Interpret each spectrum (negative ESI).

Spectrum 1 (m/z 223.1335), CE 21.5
strong (>30%): 223.134 [C13H19O3- precursor]
medium (5-30%): 166.062 [C9H10O3-•] 195.138 [C12H19O2- (loss of CO)]
weak (<5%): 179.143 [C12H19O- (loss of CO2)]
Assignment: Ion C13H19O3-, likely [M-H]- of C13H20O3; structure open. A better scan would help confirm this. (p = 0.92). It comes off at 1.2 min.

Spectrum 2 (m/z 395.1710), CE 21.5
strong (>30%): 99.007 142.997 154.998 377.161 [C20H25O7- (loss of H2O)]
medium (5-30%): 83.012 89.023 112.987 139.002 173.008 [C6H5O6-] 181.014 [C8H5O5-] 194.021 [C9H6O5-•] 265.148 275.091 [C15H15O5-] 335.151
Assignment: Tentative composition C20H27O8-. (p = 0.64). It comes off at 1.2 min.

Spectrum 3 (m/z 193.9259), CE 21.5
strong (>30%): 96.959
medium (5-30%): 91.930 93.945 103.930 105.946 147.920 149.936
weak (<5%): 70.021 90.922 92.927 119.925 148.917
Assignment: Reads as inorganic or metal-containing ion. (p = 0.80). It comes off at 1.2 min.

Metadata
Source: Solanum lycopersicum
MS platform: Thermo Q Exactive Plus Orbitrap
Extract: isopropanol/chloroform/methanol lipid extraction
Treatment: hypoxia (48 h waterlogging)
Strain: Moneymaker
Material: roots
Method: C30 reversed phase, negative mode
Data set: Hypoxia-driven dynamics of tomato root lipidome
